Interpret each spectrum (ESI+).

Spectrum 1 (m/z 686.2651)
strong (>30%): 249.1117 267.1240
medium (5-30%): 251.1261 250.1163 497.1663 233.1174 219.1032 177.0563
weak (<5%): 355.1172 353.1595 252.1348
C31H44NO16+; most likely C31H40O16 as [M+NH4]+. No structure assigned. Retention 2.8 min.
Peak assignments: 233.1174: C14H17O3+ | 249.1117: C14H17O4+ | 267.1240: C14H19O5+ | 353.1595: C18H25O7+ | 355.1172: C20H19O6+ | 497.1663: C23H29O12+

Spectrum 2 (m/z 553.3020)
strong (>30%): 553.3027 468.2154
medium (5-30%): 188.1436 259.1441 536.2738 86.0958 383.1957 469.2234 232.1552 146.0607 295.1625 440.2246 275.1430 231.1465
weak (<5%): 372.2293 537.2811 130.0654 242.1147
The ion is C30H41N4O6+. Retention 2.8 min.
Peak assignments: 86.0958: C5H12N+ | 130.0654: C9H8N+ | 146.0607: C9H8NO+ | 188.1436: C13H18N+ | 232.1552: C11H22NO4+ | 242.1147: C10H16N3O4+ | 259.1441: C15H19N2O2+ | 275.1430: C20H19O+ | 295.1625: C10H23N4O6+ | 372.2293: C21H30N3O3+ | 383.1957: C22H27N2O4+ | 440.2246: C29H30NO3+ | 469.2234: C28H29N4O3+ loss of C2H12O3 | 536.2738: C30H38N3O6+ loss of NH3 | 553.3027: C30H41N4O6+ (precursor)

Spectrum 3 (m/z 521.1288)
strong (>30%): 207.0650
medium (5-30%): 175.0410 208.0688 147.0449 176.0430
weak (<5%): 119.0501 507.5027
C24H25O13+; most likely C24H24O13 as [M+H]+. No structure assigned. A better scan would help confirm this. Retention 2.8 min.
Peak assignments: 119.0501: C8H7O+ | 147.0449: C9H7O2+ | 207.0650: C11H11O4+

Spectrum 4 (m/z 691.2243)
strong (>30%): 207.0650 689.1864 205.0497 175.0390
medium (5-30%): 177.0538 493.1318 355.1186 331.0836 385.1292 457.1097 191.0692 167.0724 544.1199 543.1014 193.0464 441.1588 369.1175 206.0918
Ion formula probably C33H39O16+. Retention 3.0 min.
Peak assignments: 175.0390: C10H7O3+ | 205.0497: C11H9O4+ | 207.0650: C11H11O4+ | 355.1186: C20H19O6+ | 369.1175: C17H21O9+ | 385.1292: C21H21O7+ | 441.1588: C17H29O13+ | 544.1199: C26H24O13+•

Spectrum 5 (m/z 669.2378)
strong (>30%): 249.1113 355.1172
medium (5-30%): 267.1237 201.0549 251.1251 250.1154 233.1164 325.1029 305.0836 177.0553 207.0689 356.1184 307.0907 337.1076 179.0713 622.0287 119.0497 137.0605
C31H41O16+; most likely C31H40O16 as [M+H]+. No structure assigned. Retention 2.9 min.
Peak assignments: 119.0497: C8H7O+ | 137.0605: C8H9O2+ | 177.0553: C10H9O3+ | 179.0713: C10H11O3+ | 201.0549: C12H9O3+ | 233.1164: C14H17O3+ | 249.1113: C14H17O4+ | 267.1237: C14H19O5+ | 337.1076: C20H17O5+ | 355.1172: C20H19O6+

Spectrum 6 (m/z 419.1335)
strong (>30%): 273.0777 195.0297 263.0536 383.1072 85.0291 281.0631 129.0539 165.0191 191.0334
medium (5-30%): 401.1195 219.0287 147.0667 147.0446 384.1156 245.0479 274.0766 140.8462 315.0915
C21H23O9+; most likely C21H22O9 as [M+H]+. No structure assigned. Retention 2.7 min.

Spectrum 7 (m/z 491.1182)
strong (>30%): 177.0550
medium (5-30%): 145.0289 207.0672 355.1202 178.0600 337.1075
Ion formula probably C23H23O12+. A better scan would help confirm this. Retention 2.8 min.
Peak assignments: 145.0289: C9H5O2+ | 177.0550: C10H9O3+ | 337.1075: C20H17O5+

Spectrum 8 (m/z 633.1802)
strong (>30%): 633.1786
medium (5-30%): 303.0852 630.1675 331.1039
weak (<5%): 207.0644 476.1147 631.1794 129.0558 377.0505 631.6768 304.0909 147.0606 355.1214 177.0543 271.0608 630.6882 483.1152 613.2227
Ion formula probably C28H34NaO15+. Retention 2.8 min.
Peak assignments: 177.0543: C10H9O3+ | 207.0644: C11H11O4+ | 271.0608: C15H11O5+ | 331.1039: C14H19O9+ | 355.1214: C11H24NaO11+ | 377.0505: C17H13O10+ | 483.1152: C21H23O13+ | 633.1786: C28H34NaO15+ (precursor)
Possible structures for C28H34O15 [M+Na]+ (probability): 0.10 Hesperidin, COc1ccc(C2CC(=O)c3c(O)cc(OC4OC(COC5OC(C)C(O)C(O)C5O)C(O)C(O)C4O)cc3O2)cc1O | 0.05 Clematin, COc1cc(C2CC(=O)c3c(O)cc(OC4OC(COC5OC(C)C(O)C(O)C5O)C(O)C(O)C4O)cc3O2)ccc1O | 0.04 Neohesperidin, COc1ccc(C2CC(=O)c3c(O)cc(OC4OC(CO)C(O)C(O)C4OC4OC(C)C(O)C(O)C4O)cc3O2)cc1O | 0.81 other

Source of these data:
Species: Citrus sinensis
Acquired on: maXis 4G
Study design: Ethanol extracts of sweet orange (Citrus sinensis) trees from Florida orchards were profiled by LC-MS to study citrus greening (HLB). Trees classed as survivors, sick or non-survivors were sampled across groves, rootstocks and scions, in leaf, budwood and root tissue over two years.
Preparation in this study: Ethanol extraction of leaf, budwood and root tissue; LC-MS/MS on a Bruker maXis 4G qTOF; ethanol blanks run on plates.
Sample metadata: genotype: rootstock 897 (Cleo x Flying Dragon Trifoliate); extract: ethanol; health: Sick; material: Budwood; setting: orchard grove; strain: Ruby Red scion; disease rating: 4
Data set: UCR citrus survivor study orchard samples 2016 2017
